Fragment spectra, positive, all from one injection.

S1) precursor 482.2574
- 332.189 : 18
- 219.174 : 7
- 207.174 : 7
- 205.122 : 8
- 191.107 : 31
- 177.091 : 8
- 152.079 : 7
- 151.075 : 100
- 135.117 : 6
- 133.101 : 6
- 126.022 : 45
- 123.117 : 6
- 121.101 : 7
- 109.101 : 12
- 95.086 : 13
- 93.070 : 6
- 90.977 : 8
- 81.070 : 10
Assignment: Ion C25H40NO6S+, likely [M+H]+ of C25H39NO6S; structure open. Observed at 4.4 min.
Possible structures for C25H39NO6S [M+H]+ (probability): CC(=CCCC1(C)CCc2cc(O)c(C)c(C)c2O1)CCCC(C)C(=O)NCCS(=O)(=O)O (in silico) 0.15 | not listed 0.85
Peaks: 332.189 C16H30NO4S+ | 219.174 C15H23O+ | 207.174 C14H23O+ | 205.122 C13H17O2+ | 191.107 C12H15O2+ | 177.091 C11H13O2+ | 151.075 C9H11O2+ | 135.117 C10H15+ | 133.101 C10H13+ | 126.022 C2H8NO3S+ | 123.117 C9H15+ | 121.101 C9H13+ | 109.101 C8H13+ | 95.086 C7H11+ | 93.070 C7H9+ | 81.070 C6H9+

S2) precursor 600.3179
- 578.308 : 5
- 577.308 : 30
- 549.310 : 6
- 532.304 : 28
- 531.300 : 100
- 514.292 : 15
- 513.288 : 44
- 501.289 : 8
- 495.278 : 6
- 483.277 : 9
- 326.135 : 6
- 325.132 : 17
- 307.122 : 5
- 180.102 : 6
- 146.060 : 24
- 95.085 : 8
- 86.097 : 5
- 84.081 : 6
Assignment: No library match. Tentative formulas, best first: C33H46NO9+ (score 0.10, explains 86%). Fragments with one fitting formula: 95.085 C7H11+, 86.097 C5H12N+, 84.081 C5H10N+. Observed at 4.4 min.

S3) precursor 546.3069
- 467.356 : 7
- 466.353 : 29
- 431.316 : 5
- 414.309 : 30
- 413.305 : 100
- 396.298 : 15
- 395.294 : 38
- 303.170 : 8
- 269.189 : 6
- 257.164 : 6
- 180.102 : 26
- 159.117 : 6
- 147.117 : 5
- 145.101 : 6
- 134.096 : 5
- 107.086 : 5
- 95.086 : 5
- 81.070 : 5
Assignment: The ion is C27H48NO8S+. Observed at 4.3 min.

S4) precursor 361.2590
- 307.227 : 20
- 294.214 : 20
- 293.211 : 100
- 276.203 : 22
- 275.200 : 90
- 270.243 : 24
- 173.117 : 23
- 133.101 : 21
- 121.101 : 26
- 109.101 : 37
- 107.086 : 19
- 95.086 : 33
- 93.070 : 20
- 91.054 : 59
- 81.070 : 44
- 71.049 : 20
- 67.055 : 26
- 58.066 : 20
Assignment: A weak lead: FA 18:1;O4 methyl ester, C19H36O6, [M+H]+. Observed at 4.3 min.
Peaks: 307.227 C19H31O3+ | 293.211 C18H29O3+ | 275.200 C18H27O2+ | 173.117 C9H17O3+ | 133.101 C10H13+ | 121.101 C9H13+ | 109.101 C8H13+ | 107.086 C8H11+ | 95.086 C7H11+ | 93.070 C7H9+ | 91.054 C7H7+ | 81.070 C6H9+ | 71.049 C4H7O+ | 67.055 C5H7+

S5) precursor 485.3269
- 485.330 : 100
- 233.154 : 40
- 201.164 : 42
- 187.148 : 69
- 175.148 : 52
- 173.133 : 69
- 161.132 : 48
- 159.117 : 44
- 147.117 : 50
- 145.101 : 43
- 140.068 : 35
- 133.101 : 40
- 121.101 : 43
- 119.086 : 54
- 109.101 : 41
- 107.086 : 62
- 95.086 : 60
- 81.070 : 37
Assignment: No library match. No confident formula. Fragments with one fitting formula: 173.133 C13H17+, 161.132 C12H17+, 159.117 C12H15+, 147.117 C11H15+, 145.101 C11H13+, 133.101 C10H13+, 121.101 C9H13+, 119.086 C9H11+, 109.101 C8H13+, 107.086 C8H11+, 95.086 C7H11+, 81.070 C6H9+. Observed at 4.3 min.

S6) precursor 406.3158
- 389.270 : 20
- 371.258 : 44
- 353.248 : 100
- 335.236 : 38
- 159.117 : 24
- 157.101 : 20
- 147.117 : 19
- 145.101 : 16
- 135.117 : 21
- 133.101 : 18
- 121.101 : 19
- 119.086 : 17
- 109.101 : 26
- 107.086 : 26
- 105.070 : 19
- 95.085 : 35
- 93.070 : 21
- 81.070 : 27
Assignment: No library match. No confident formula. Fragments with one fitting formula: 159.117 C12H15+, 157.101 C12H13+, 147.117 C11H15+, 145.101 C11H13+, 135.117 C10H15+, 133.101 C10H13+, 121.101 C9H13+, 119.086 C9H11+, 109.101 C8H13+, 107.086 C8H11+, 105.070 C8H9+, 95.085 C7H11+, 93.070 C7H9+, 81.070 C6H9+. Observed at 4.3 min.

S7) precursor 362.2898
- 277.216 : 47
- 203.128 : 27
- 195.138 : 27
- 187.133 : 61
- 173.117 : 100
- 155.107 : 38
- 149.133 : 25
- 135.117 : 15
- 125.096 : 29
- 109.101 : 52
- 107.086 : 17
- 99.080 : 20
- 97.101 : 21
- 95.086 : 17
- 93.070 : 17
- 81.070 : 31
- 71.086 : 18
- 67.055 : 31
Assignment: Ion C19H40NO5+, likely [M+NH4]+ of C19H36O5; structure open. Observed at 4.5 min.
Peaks: 277.216 C18H29O2+ | 203.128 C10H19O4+ | 195.138 C12H19O2+ | 187.133 C10H19O3+ | 173.117 C9H17O3+ | 155.107 C9H15O2+ | 149.133 C11H17+ | 135.117 C10H15+ | 125.096 C8H13O+ | 109.101 C8H13+ | 107.086 C8H11+ | 99.080 C6H11O+ | 97.101 C7H13+ | 95.086 C7H11+ | 93.070 C7H9+ | 81.070 C6H9+ | 71.086 C5H11+ | 67.055 C5H7+

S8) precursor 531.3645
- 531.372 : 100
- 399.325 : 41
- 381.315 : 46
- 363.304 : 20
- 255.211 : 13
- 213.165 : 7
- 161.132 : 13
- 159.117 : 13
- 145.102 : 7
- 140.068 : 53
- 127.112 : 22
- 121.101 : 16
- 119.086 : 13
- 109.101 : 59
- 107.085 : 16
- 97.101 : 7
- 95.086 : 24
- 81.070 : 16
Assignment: Tentative composition C32H51O6+. A better scan would help confirm this. Observed at 4.4 min.
Peaks: 531.372 precursor | 399.325 C27H43O2+ | 381.315 C27H41O+ | 363.304 C27H39+ | 255.211 C19H27+ | 213.165 C16H21+ | 161.132 C12H17+ | 159.117 C12H15+ | 145.102 C11H13+ | 127.112 C8H15O+ | 121.101 C9H13+ | 119.086 C9H11+ | 109.101 C8H13+ | 107.085 C8H11+ | 97.101 C7H13+ | 95.086 C7H11+ | 81.070 C6H9+

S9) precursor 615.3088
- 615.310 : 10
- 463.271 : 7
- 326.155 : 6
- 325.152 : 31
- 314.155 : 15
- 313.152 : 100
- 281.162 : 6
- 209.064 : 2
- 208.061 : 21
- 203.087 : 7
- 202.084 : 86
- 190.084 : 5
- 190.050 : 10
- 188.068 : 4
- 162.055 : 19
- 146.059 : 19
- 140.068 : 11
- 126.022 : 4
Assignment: Likely Urobilinogen, CCC1=C(C)C(Cc2[nH]c(Cc3[nH]c(CC4NC(=O)C(C)=C4CC)c(C)c3CCC(=O)O)c(CCC(=O)O)c2C)NC1=O (C33H44N4O6, [M+Na]+). Observed at 4.4 min.
Possible structures for C33H44N4O6 [M+Na]+ (probability): Urobilinogen, CCC1=C(C)C(Cc2[nH]c(Cc3[nH]c(CC4NC(=O)C(C)=C4CC)c(C)c3CCC(=O)O)c(CCC(=O)O)c2C)NC1=O 0.71 | CCC1=C(C)C(Cc2[nH]c(Cc3[nH]c(CC4NC(=O)C(CC)=C4C)c(C)c3CCC(=O)O)c(CCC(=O)O)c2C)NC1=O 0.08 | not listed 0.21
Peaks: 615.310 precursor | 208.061 C10H10NO4+ | 202.084 C10H13NNaO2+ | 190.084 C9H13NNaO2+ | 190.050 C10H8NO3+ | 162.055 C9H8NO2+ | 140.068 C5H11NNaO2+

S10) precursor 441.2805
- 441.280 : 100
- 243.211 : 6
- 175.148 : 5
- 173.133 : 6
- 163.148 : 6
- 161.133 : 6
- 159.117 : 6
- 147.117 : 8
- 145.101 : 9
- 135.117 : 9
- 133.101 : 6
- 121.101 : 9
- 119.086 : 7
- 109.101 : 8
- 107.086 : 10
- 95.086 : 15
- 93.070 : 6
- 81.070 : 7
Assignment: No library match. Tentative formulas, best first: C31H37O2+ (score 0.08, explains 92%). Fragments with one fitting formula: 173.133 C13H17+, 163.148 C12H19+, 161.133 C12H17+, 159.117 C12H15+, 147.117 C11H15+, 145.101 C11H13+, 135.117 C10H15+, 133.101 C10H13+, 121.101 C9H13+, 119.086 C9H11+, 109.101 C8H13+, 107.086 C8H11+, 95.086 C7H11+, 93.070 C7H9+, 81.070 C6H9+. Observed at 4.3 min.

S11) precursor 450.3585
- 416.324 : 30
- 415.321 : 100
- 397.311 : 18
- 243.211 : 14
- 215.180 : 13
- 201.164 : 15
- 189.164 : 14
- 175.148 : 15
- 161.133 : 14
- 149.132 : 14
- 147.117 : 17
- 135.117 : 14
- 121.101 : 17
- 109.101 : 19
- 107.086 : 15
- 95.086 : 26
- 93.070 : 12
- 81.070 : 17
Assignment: Ion C27H48NO4+, likely [M+NH4]+ of C27H44O4; structure open. Likely class: Steroids and steroid derivatives. Observed at 4.3 min.
Peaks: 415.321 C27H43O3+ | 397.311 C27H41O2+ | 243.211 C18H27+ | 215.180 C16H23+ | 201.164 C15H21+ | 189.164 C14H21+ | 175.148 C13H19+ | 161.133 C12H17+ | 149.132 C11H17+ | 147.117 C11H15+ | 135.117 C10H15+ | 121.101 C9H13+ | 109.101 C8H13+ | 107.086 C8H11+ | 95.086 C7H11+ | 93.070 C7H9+ | 81.070 C6H9+

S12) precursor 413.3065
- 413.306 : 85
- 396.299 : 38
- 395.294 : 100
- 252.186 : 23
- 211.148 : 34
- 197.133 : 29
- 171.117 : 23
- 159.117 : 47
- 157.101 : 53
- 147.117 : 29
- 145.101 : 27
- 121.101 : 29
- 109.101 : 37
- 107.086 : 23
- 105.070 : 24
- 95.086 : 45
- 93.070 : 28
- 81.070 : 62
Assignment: The ion is C27H41O3+. A better scan would help confirm this. Observed at 4.4 min.
Possible structures for C27H40O3 [M+H]+ (probability): Calcipotriol, C=C1C(=CC=C2CCCC3(C)C2CCC3C(C)C=CC(O)C2CC2)CC(O)CC1O 0.30 | not listed 0.70
Peaks: 413.306 precursor | 395.294 C27H39O2+ | 252.186 C19H24+• | 211.148 C16H19+ | 197.133 C15H17+ | 171.117 C13H15+ | 159.117 C12H15+ | 157.101 C12H13+ | 147.117 C11H15+ | 145.101 C11H13+ | 121.101 C9H13+ | 109.101 C8H13+ | 107.086 C8H11+ | 105.070 C8H9+ | 95.086 C7H11+ | 93.070 C7H9+ | 81.070 C6H9+

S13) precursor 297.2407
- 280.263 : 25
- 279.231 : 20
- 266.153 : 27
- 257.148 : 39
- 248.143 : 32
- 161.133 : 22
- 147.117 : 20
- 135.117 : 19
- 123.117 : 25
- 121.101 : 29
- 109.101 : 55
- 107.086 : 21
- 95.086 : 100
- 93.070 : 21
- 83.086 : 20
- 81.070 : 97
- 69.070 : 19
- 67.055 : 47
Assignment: A weak lead: FA 18:1;O2, C18H34O4, [M+H-H2O]+. Observed at 4.3 min.
Peaks: 279.231 C18H31O2+ | 161.133 C12H17+ | 147.117 C11H15+ | 135.117 C10H15+ | 123.117 C9H15+ | 121.101 C9H13+ | 109.101 C8H13+ | 107.086 C8H11+ | 95.086 C7H11+ | 93.070 C7H9+ | 83.086 C6H11+ | 81.070 C6H9+ | 69.070 C5H9+ | 67.055 C5H7+

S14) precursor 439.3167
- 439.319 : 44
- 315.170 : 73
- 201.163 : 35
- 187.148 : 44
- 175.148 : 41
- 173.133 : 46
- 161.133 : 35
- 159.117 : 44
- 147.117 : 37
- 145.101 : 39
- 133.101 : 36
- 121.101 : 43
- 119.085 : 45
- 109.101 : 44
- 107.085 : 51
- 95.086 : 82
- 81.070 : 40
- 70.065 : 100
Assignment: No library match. No confident formula. Fragments with one fitting formula: 173.133 C13H17+, 161.133 C12H17+, 159.117 C12H15+, 147.117 C11H15+, 145.101 C11H13+, 133.101 C10H13+, 121.101 C9H13+, 119.085 C9H11+, 109.101 C8H13+, 107.085 C8H11+, 95.086 C7H11+, 81.070 C6H9+, 70.065 C4H8N+. Possible markers: 70.065 (proline immonium). Observed at 4.4 min.

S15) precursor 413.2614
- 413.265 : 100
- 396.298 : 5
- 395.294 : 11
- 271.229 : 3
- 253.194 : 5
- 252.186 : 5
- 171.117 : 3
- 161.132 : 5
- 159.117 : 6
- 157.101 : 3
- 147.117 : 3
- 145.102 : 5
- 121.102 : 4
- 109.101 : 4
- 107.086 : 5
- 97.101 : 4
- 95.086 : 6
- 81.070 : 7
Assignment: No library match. No confident formula. Fragments with one fitting formula: 171.117 C13H15+, 161.132 C12H17+, 159.117 C12H15+, 157.101 C12H13+, 147.117 C11H15+, 145.102 C11H13+, 121.102 C9H13+, 109.101 C8H13+, 107.086 C8H11+, 97.101 C7H13+, 95.086 C7H11+, 81.070 C6H9+. Observed at 4.5 min.

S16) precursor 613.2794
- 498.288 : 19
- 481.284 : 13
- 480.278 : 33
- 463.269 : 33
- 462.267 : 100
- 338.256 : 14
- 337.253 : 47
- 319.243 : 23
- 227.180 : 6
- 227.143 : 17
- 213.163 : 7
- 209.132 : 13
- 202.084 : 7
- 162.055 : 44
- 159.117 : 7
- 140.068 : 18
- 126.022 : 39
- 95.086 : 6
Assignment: Tentatively 3-Sulfocholyltaurine, CC(CCC(=O)NCCS(=O)(=O)O)C1CCC2C3C(O)CC4CC(OS(=O)(=O)O)CCC4(C)C3CC(O)C12C or a related isomer (C26H45NO10S2, [M+NH4]+). Likely class: Steroids and steroid derivatives. Observed at 4.4 min.
Possible structures for C26H45NO10S2 [M+NH4]+ (probability): 3-Sulfocholyltaurine, CC(CCC(=O)NCCS(=O)(=O)O)C1CCC2C3C(O)CC4CC(OS(=O)(=O)O)CCC4(C)C3CC(O)C12C 0.14 | CC(CCC(=O)NCCS(=O)(=O)O)C1CCC2C3C(OS(=O)(=O)O)CC4CC(O)CCC4(C)C3CC(O)C12C 0.07 | CC(CCC(=O)NCCS(=O)(=O)O)C1CCC2C3C(O)CC4CC(O)CCC4(C)C3CC(OS(=O)(=O)O)C12C (in silico) 0.03 | not listed 0.76
Peaks: 227.180 C17H23+ | 227.143 C16H19O+ | 213.163 C16H21+ | 162.055 C9H8NO2+ | 159.117 C12H15+ | 126.022 C2H8NO3S+ | 95.086 C7H11+

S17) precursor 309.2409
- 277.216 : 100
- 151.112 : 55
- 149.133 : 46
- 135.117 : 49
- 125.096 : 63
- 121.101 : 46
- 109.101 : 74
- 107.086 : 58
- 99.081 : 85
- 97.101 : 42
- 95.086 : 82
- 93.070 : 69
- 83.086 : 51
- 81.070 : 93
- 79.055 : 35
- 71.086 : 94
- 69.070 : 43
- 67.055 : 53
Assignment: A weak lead: FA 18:3;O methyl ester, C19H32O3, [M+H]+. Observed at 4.5 min.
Peaks: 277.216 C18H29O2+ | 151.112 C10H15O+ | 149.133 C11H17+ | 135.117 C10H15+ | 125.096 C8H13O+ | 121.101 C9H13+ | 109.101 C8H13+ | 107.086 C8H11+ | 99.081 C6H11O+ | 97.101 C7H13+ | 95.086 C7H11+ | 93.070 C7H9+ | 83.086 C6H11+ | 81.070 C6H9+ | 79.055 C6H7+ | 71.086 C5H11+ | 69.070 C5H9+ | 67.055 C5H7+

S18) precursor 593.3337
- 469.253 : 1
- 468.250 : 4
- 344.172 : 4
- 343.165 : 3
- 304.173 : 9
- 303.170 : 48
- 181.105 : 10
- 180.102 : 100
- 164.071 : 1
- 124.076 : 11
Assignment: Tentatively Urobilinogen, CCC1=C(C)C(Cc2[nH]c(Cc3[nH]c(CC4NC(=O)C(C)=C4CC)c(C)c3CCC(=O)O)c(CCC(=O)O)c2C)NC1=O (C33H44N4O6, [M+H]+). Likely class: Tetrapyrroles and derivatives. Observed at 4.4 min.
Possible structures for C33H44N4O6 [M+H]+ (probability): Urobilinogen, CCC1=C(C)C(Cc2[nH]c(Cc3[nH]c(CC4NC(=O)C(C)=C4CC)c(C)c3CCC(=O)O)c(CCC(=O)O)c2C)NC1=O 0.65 | CCC1=C(C)C(Cc2[nH]c(Cc3[nH]c(CC4NC(=O)C(CC)=C4C)c(C)c3CCC(=O)O)c(CCC(=O)O)c2C)NC1=O 0.06 | not listed 0.29
Peaks: 303.170 C17H23N2O3+ | 180.102 C10H14NO2+ | 124.076 C7H10NO+

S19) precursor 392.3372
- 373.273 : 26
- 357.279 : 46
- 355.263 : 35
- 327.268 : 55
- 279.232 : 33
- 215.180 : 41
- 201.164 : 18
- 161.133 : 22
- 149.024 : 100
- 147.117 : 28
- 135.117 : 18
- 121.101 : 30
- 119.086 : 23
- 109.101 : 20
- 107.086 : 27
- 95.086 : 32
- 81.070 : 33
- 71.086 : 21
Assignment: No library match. No confident formula. Fragments with one fitting formula: 161.133 C12H17+, 147.117 C11H15+, 135.117 C10H15+, 121.101 C9H13+, 119.086 C9H11+, 109.101 C8H13+, 107.086 C8H11+, 95.086 C7H11+, 81.070 C6H9+, 71.086 C5H11+. Observed at 4.4 min.

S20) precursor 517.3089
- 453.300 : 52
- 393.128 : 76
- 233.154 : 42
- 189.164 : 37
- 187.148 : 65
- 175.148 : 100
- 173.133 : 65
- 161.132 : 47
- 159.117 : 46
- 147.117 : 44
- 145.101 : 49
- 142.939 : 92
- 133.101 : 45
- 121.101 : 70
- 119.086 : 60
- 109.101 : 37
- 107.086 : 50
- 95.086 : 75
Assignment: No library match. No confident formula. Fragments with one fitting formula: 173.133 C13H17+, 161.132 C12H17+, 159.117 C12H15+, 147.117 C11H15+, 145.101 C11H13+, 133.101 C10H13+, 121.101 C9H13+, 119.086 C9H11+, 109.101 C8H13+, 107.086 C8H11+, 95.086 C7H11+. Observed at 4.4 min.

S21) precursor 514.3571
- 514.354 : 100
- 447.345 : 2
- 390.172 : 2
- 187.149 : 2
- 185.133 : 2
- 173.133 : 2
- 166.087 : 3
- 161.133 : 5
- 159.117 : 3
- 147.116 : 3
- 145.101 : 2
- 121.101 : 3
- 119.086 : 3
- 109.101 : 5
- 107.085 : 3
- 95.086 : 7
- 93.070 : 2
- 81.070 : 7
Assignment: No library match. Tentative formulas, best first: C24H52NO10+ (score 0.22, explains 91%); C28H52NO5S+ (score 0.16, explains 95%). Fragments with one fitting formula: 173.133 C13H17+, 161.133 C12H17+, 159.117 C12H15+, 147.116 C11H15+, 145.101 C11H13+, 121.101 C9H13+, 119.086 C9H11+, 109.101 C8H13+, 107.085 C8H11+, 95.086 C7H11+, 93.070 C7H9+, 81.070 C6H9+. Observed at 4.4 min.

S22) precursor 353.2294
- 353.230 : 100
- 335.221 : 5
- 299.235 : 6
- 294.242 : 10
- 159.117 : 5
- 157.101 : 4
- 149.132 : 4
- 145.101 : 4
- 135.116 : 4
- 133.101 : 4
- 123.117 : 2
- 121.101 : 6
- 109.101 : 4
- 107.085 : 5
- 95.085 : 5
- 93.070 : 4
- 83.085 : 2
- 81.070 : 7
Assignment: Tentative composition C18H34NaO5+. Observed at 4.3 min.
Peaks: 353.230 precursor | 335.221 C18H32NaO4+ | 159.117 C12H15+ | 157.101 C12H13+ | 149.132 C11H17+ | 145.101 C11H13+ | 135.116 C10H15+ | 133.101 C10H13+ | 123.117 C9H15+ | 121.101 C9H13+ | 109.101 C8H13+ | 107.085 C8H11+ | 95.085 C7H11+ | 93.070 C7H9+ | 83.085 C6H11+ | 81.070 C6H9+

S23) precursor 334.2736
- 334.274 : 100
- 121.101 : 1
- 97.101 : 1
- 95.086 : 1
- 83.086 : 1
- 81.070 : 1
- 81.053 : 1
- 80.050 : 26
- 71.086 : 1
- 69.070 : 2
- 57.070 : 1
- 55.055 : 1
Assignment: [M]+ of C21H36NO2; probably 16-pyridin-1-ium-1-ylhexadecanoic acid, O=C(O)CCCCCCCCCCCCCCC[n+]1ccccc1 or a near isomer. Observed at 4.3 min.
Possible structures for C21H36NO2 [M]+ (probability): 16-pyridin-1-ium-1-ylhexadecanoic acid, O=C(O)CCCCCCCCCCCCCCC[n+]1ccccc1 0.73 | not listed 0.27
Peaks: 334.274 precursor | 83.086 C6H11+ | 80.050 C5H6N+ | 69.070 C5H9+ | 57.070 C4H9+

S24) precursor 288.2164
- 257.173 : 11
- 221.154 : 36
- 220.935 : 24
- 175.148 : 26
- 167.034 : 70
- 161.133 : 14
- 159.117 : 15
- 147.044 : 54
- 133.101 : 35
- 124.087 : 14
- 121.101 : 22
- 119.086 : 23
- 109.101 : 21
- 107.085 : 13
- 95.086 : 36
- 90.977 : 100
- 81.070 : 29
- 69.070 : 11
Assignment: Tentative composition C15H30NO4+. Observed at 4.4 min.
Peaks: 221.154 C14H21O2+ | 175.148 C13H19+ | 161.133 C12H17+ | 159.117 C12H15+ | 133.101 C10H13+ | 121.101 C9H13+ | 119.086 C9H11+ | 109.101 C8H13+ | 107.085 C8H11+ | 95.086 C7H11+ | 81.070 C6H9+ | 69.070 C5H9+

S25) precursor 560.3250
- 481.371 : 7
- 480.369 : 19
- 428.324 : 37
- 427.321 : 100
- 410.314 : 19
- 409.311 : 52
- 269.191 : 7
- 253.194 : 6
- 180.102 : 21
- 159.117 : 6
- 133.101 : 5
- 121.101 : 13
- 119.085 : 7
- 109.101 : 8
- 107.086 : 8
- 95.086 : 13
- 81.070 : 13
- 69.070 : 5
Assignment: Tentative composition C28H50NO8S+. Observed at 4.5 min.
Peaks: 480.369 C28H50NO5+ | 427.321 C25H47O3S+ | 409.311 C25H45O2S+ | 269.191 C19H25O+ | 253.194 C19H25+ | 180.102 C10H14NO2+ | 159.117 C12H15+ | 133.101 C10H13+ | 121.101 C9H13+ | 119.085 C9H11+ | 109.101 C8H13+ | 107.086 C8H11+ | 95.086 C7H11+ | 81.070 C6H9+ | 69.070 C5H9+

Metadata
Organism or sample type: Mus musculus
Mass spectrometer: Q Exactive
Study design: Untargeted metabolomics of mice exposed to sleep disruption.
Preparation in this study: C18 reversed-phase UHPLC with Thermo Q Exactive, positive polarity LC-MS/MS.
Strain: C57BL/6N
Treatment: sleep disruption (group not specified)
Method: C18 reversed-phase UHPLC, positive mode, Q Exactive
Study: ONR MouseStudy
